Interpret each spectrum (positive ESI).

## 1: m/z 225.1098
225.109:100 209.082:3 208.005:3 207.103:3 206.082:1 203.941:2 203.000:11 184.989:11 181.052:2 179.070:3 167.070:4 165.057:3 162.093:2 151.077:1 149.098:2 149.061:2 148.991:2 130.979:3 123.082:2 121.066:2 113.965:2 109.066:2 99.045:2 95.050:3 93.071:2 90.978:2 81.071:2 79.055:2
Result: Ion formula probably C10H18NaO4+. This scan alone may not settle the call. Eluted at 0.8 min.

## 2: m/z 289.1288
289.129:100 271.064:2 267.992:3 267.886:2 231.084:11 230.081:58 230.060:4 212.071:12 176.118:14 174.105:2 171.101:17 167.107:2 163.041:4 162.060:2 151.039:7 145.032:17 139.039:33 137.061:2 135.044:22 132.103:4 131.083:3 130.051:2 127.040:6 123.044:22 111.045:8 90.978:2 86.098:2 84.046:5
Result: C14H17N4O3+; most likely C14H16N4O3 as [M+H]+. No structure assigned. Eluted at 0.8 min.
Annotated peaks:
111.045 C6H7O2+
123.044 C7H7O2+
135.044 C8H7O2+
139.039 C7H7O3+
151.039 C8H7O3+
176.118 C10H14N3+
212.071 C13H10NO2+ (CH7N3O lost)
230.081 C13H12NO3+ (CH5N3 lost)
289.129 precursor

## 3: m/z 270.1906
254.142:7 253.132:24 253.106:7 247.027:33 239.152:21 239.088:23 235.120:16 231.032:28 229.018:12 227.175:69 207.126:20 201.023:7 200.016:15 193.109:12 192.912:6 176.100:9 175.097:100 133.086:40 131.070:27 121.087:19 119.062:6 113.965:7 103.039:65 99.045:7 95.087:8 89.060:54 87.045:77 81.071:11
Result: Ion formula probably C11H28NO6+. Eluted at 0.8 min.
Annotated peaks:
81.071 C6H9+
87.045 C4H7O2+
89.060 C4H9O2+
103.039 C4H7O3+
131.070 C6H11O3+
175.097 C8H15O4+ (C3H13NO2 lost)

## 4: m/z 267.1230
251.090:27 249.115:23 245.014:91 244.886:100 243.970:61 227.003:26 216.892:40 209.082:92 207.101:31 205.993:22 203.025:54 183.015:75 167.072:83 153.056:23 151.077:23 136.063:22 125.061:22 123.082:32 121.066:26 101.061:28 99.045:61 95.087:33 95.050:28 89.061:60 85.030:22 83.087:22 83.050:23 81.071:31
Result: Mass differences fit C2H4O2 to 207.101, C6H10O4 to 121.066. Eluted at 0.8 min.

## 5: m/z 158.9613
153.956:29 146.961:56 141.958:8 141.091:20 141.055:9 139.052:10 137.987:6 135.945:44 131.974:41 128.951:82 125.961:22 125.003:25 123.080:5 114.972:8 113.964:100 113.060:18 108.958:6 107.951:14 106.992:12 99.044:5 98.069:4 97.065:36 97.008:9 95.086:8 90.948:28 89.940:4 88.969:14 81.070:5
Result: Likely inorganic or metal-containing ion. Eluted at 0.8 min.

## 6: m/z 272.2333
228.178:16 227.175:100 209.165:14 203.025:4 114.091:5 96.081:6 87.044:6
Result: Mass differences fit C2H7N to 227.175. Small ions: 96.081 C6H10N+, 87.044 C4H7O2+. Ranked ion formulas (unconfirmed): C14H30N3O2+ (score 0.47, explains 62%). Eluted at 0.9 min.

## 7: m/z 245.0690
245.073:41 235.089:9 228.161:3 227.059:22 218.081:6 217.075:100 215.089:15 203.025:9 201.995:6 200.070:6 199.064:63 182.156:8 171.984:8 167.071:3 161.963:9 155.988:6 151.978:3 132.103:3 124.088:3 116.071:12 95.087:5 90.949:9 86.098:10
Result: Likely metal adduct ion. This scan alone may not settle the call. Eluted at 0.9 min.

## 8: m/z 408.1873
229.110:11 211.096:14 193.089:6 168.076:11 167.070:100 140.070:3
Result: Tentatively COc1cc(CC(O)CO)cc(OC)c1OC1OC(CO)C(O)C(O)C1O or a related isomer (C17H26O10, [M+NH4]+). Eluted at 0.9 min.
Annotated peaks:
167.070 C9H11O3+
211.096 C11H15O4+
229.110 C14H15NO2+•
Ranked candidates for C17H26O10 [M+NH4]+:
COc1cc(CC(O)CO)cc(OC)c1OC1OC(CO)C(O)C(O)C1O 0.53
Todatriol glucoside, COc1cc(CC(O)COC2OC(CO)C(O)C(O)C2O)cc(O)c1OC 0.10
COc1cc(CC(O)COC2OC(CO)C(O)C(O)C2O)cc(OC)c1O 0.06
something else 0.31

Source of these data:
Listed for the study as a whole: Homo sapiens, environmental samples
Mass spectrometer: Orbitrap (Q-Exactive)
Preparation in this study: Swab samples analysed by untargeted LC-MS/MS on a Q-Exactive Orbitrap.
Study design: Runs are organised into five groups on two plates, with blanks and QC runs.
Material: swab
